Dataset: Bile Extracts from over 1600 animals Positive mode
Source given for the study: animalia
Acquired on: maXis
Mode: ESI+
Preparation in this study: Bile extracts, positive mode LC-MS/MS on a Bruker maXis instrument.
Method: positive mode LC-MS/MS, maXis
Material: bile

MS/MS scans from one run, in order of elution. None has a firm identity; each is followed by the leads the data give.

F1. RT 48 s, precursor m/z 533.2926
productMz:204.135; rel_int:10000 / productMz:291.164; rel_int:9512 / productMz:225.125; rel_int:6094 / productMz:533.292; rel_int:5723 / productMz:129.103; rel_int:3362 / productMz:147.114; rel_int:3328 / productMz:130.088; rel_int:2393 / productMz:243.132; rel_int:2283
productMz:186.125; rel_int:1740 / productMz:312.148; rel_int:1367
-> Small ions: 130.088 C6H12NO2+, 129.103 C6H13N2O+.

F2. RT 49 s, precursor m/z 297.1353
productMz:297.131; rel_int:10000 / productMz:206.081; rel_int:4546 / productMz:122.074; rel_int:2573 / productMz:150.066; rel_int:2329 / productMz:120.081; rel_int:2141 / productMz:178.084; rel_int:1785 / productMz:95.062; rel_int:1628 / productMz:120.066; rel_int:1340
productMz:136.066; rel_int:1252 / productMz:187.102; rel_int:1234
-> Small ions: 120.081 C8H10N+, 95.062 C5H7N2+. Commonly read as 120.081 (phenylalanine immonium), though other structures fit.

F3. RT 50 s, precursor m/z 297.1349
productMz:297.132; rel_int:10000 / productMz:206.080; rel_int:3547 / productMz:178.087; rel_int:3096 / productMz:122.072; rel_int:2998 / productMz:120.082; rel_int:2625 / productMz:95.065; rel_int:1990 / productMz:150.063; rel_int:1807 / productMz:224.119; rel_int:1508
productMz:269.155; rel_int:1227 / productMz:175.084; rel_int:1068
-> Small ions: 120.082 C8H10N+. Commonly read as 120.082 (phenylalanine immonium), though other structures fit.

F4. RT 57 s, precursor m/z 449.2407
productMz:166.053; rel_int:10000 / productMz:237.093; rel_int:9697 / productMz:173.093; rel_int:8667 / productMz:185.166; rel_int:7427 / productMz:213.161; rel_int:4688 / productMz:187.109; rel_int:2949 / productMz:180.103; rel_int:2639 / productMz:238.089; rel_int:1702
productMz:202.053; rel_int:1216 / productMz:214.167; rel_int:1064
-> Ranked ion formulas (unconfirmed): C27H33N2O4+ (88% of fragment height).

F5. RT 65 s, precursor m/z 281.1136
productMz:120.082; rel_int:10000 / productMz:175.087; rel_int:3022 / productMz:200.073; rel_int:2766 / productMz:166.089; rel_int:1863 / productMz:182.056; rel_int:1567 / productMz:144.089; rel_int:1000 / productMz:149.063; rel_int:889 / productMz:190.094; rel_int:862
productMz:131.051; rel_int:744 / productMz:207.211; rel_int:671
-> [M+H]+ of C13H16N2O5; a weak lead is Asp-Phe, NC(CC(=O)O)C(=O)NC(Cc1ccccc1)C(=O)O or something close to it. Likely class: Carboxylic acids and derivatives.
Ranked candidates for C13H16N2O5 [M+H]+: 58% Asp-Phe, NC(CC(=O)O)C(=O)NC(Cc1ccccc1)C(=O)O; 14% H-phe-asp-oh, NC(Cc1ccccc1)C(=O)NC(CC(=O)O)C(=O)O; 8% beta-aspartyl-phenylalanine, NC(CC(=O)NC(Cc1ccccc1)C(=O)O)C(=O)O; 20% something else
Peaks: m/z 120.082 C8H10N+; m/z 131.051 C9H7O+; m/z 175.087 C10H11N2O+; m/z 200.073 C12H10NO2+ loss of CH7NO3

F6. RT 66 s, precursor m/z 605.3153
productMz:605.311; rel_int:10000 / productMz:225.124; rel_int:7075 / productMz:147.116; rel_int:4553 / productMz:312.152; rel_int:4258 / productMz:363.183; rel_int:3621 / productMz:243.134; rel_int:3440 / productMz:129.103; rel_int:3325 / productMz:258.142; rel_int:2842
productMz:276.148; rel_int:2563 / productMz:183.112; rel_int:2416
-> Not annotated.

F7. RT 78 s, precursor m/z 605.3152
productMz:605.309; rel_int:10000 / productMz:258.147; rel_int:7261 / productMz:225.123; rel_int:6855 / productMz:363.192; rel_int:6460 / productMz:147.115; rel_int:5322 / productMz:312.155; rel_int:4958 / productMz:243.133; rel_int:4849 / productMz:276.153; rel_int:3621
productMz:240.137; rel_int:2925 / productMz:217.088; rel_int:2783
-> No confident match or formula.

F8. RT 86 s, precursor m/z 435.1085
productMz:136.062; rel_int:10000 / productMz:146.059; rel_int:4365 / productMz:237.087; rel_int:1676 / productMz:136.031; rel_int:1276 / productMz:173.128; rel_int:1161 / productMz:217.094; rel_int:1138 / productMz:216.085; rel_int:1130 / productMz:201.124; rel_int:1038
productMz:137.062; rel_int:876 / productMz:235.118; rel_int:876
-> No annotation.

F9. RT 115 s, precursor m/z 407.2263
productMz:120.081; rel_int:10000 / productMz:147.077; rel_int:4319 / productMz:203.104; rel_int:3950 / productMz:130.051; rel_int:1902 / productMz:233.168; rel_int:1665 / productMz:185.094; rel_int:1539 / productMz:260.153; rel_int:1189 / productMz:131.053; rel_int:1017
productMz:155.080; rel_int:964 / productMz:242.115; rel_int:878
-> Likely formula C20H30N4O5 ([M+H]+, ion C20H31N4O5+). This scan alone may not settle the call.
Ranked candidates for C20H30N4O5 [M+H]+: 34% Phe-Leu-Gln, CC(C)CC(NC(=O)C(N)Cc1ccccc1)C(=O)NC(CCC(N)=O)C(=O)O; 8% Phe-Ile-Gln, CCC(C)C(NC(=O)C(N)Cc1ccccc1)C(=O)NC(CCC(N)=O)C(=O)O; 58% something else
Peaks: m/z 120.081 C8H10N+; m/z 130.051 C5H8NO3+; m/z 147.077 C5H11N2O3+; m/z 185.094 C8H13N2O3+; m/z 203.104 C8H15N2O4+; m/z 242.115 C10H16N3O4+

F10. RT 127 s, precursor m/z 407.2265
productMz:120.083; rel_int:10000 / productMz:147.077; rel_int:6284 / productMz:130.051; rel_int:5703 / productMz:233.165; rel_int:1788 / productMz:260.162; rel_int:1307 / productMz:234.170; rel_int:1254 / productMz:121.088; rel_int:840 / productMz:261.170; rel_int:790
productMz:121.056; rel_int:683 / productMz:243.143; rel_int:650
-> Likely formula C20H30N4O5 ([M+H]+, ion C20H31N4O5+). Likely class: Polypeptides.
Ranked candidates for C20H30N4O5 [M+H]+: 47% Phe-Leu-Gln, CC(C)CC(NC(=O)C(N)Cc1ccccc1)C(=O)NC(CCC(N)=O)C(=O)O; 10% Phe-Ile-Gln, CCC(C)C(NC(=O)C(N)Cc1ccccc1)C(=O)NC(CCC(N)=O)C(=O)O; 43% something else
Peaks: m/z 130.051 C5H8NO3+; m/z 147.077 C5H11N2O3+; m/z 233.165 C14H21N2O+; m/z 234.170 C11H24NO4+; m/z 260.162 C11H22N3O4+

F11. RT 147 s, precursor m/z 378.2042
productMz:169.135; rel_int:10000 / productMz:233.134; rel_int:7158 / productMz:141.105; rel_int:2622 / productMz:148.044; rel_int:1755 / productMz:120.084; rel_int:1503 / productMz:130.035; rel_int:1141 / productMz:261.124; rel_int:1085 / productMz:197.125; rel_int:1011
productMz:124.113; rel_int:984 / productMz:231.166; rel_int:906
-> Ion formula probably C16H32N3O5S+.
Ranked candidates for C16H31N3O5S [M+H]+: 8% CCC(C)C(NC(=O)C(N)CCS(C)=O)C(=O)NC(C(=O)O)C(C)C (in silico); 4% CC(C)CC(NC(=O)C(N)CCS(C)=O)C(=O)NC(C(=O)O)C(C)C (in silico); 88% something else
Peaks: m/z 120.084 C5H14NS+; m/z 124.113 C8H14N+; m/z 148.044 C5H10NO2S+; m/z 169.135 C9H17N2O+; m/z 233.134 C10H21N2O2S+

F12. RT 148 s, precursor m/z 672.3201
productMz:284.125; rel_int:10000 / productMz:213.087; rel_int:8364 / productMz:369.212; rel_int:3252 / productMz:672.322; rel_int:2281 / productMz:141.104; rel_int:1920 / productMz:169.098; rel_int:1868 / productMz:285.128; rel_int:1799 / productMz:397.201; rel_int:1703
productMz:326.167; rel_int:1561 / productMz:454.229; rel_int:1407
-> Small ions: 141.104 C7H13N2O+.

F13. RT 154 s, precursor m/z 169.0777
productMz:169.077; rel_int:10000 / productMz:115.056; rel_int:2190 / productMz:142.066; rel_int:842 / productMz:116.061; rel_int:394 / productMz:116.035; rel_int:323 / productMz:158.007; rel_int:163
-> Small ions: 142.066 C10H8N+, 115.056 C9H7+.

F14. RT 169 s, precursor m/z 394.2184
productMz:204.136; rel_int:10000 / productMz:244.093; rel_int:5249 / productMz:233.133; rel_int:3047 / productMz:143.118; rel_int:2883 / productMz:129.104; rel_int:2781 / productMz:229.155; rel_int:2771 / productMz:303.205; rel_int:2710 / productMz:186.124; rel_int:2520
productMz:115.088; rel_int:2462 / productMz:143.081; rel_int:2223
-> Small ions: 129.104 C6H13N2O+, 115.088 C5H11N2O+.

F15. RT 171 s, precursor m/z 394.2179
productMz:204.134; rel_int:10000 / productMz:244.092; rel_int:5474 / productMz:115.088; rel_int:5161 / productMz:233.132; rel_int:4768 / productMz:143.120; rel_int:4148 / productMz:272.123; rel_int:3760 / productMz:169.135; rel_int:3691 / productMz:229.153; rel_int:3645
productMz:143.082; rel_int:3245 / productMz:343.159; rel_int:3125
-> Small ions: 115.088 C5H11N2O+.
